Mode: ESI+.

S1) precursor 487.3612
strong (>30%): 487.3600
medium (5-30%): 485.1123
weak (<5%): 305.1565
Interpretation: Ion formula C25H52NaO7+; adduct and structure open. This ion alone may not settle the call. Retention 5.9 min.

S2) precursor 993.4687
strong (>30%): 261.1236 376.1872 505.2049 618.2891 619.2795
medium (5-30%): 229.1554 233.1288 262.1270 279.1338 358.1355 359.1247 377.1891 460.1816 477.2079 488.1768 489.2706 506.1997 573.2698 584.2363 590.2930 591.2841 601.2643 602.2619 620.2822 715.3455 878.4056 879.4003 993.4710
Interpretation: Ion C47H65N10O14+, likely [M+H]+ of C47H64N10O14; structure open. This scan alone may not settle the call. Retention 3.2 min.

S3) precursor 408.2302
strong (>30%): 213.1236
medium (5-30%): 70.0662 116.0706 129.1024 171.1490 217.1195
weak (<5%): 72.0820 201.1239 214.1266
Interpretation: Small ions: 129.1024 C6H13N2O+, 116.0706 C5H10NO2+. Retention 2.4 min.

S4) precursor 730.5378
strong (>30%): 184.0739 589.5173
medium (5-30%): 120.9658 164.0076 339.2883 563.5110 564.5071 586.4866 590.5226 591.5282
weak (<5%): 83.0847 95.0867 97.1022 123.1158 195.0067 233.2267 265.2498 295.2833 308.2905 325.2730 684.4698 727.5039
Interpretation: Ion formula C40H77NO8P+; adduct and structure open. Likely class: Glycerophospholipids. This scan alone may not settle the call. Retention 6.0 min.

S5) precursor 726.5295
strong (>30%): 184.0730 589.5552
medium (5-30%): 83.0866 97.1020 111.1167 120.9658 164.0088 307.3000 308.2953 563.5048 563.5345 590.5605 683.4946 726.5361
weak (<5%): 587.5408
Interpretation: Small ions: 111.1167 C8H15+, 97.1020 C7H13+. Retention 6.8 min.

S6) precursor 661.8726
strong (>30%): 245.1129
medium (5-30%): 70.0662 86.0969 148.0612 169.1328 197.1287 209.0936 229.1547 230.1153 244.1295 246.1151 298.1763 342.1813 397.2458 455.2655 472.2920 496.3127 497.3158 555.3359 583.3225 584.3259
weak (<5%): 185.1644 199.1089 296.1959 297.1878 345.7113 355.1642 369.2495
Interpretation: Small ions: 148.0612 C5H10NO4+, 86.0969 C5H12N+. Retention 3.5 min.

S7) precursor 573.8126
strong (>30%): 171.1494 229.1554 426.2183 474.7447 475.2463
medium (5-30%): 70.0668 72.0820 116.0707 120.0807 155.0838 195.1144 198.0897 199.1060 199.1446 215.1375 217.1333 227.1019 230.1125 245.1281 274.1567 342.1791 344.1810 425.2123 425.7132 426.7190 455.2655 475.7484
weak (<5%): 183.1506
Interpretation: Small ions: 171.1494 C9H19N2O+, 120.0807 C8H10N+, 116.0707 C5H10NO2+. Retention 3.4 min.

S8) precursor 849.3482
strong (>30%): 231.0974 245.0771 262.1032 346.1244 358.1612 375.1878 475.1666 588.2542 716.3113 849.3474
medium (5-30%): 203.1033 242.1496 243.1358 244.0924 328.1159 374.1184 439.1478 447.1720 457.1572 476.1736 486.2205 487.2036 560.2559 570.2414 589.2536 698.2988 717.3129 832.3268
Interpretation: Main product ions: 588.2542 C24H38N5O12+, 475.1666 C17H31O15+, 346.1244 C25H16NO+, 245.0771 C9H13N2O6+. Best ion formula, uncertain: C33H53N8O18+. Retention 2.2 min.

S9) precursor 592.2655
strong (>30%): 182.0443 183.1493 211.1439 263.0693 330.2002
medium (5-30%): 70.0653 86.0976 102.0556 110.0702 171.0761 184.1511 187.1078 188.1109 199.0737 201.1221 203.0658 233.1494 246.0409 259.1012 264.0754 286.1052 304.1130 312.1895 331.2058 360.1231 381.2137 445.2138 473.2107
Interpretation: Small ions: 102.0556 C4H8NO2+, 70.0653 C4H8N+. Retention 1.7 min.

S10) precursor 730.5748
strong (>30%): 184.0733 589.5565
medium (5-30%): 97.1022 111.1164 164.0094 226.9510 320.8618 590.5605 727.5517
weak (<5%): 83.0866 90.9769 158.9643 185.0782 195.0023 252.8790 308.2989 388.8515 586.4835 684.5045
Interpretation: Losses from the precursor: C2H8NO4P to 589.5565. Best ion formula, uncertain: C41H81NO7P+. The call may need more than this one scan. Retention 9.2 min.

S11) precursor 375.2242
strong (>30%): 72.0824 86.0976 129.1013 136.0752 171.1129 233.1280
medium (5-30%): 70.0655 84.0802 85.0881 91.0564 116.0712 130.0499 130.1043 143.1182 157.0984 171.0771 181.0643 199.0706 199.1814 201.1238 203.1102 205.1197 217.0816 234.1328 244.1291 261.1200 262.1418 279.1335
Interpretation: Peaks explained: 171.1129 C8H15N2O2+, 86.0976 C5H12N+. Best ion formula, uncertain: C16H31N4O6+. Retention 1.8 min.

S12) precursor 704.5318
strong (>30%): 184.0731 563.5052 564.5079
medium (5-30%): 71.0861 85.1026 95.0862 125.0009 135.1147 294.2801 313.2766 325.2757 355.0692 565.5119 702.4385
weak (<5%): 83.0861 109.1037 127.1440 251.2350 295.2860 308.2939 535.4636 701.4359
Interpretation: Small ions: 95.0862 C7H11+, 71.0861 C5H11+. Retention 7.6 min.

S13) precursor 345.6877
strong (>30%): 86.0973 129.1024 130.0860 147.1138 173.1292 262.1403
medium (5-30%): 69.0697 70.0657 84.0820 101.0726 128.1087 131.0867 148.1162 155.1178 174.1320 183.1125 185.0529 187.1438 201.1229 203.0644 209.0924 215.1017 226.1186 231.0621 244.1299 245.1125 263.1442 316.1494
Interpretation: Small ions: 129.1024 C6H13N2O+, 70.0657 C4H8N+, 69.0697 C5H9+. Retention 1.5 min.

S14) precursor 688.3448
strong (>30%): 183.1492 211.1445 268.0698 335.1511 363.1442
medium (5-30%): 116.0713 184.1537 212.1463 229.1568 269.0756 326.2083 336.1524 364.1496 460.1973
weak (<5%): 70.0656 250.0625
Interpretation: Small ions: 116.0713 C5H10NO2+. Candidate ion formulas, none certain: C35H50N3O11+ 0.13. Retention 4.4 min.

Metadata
Acquired on: impact HD
Run type: medium control
Extract: methanol-water (4:1)
Medium: LB
Dataset: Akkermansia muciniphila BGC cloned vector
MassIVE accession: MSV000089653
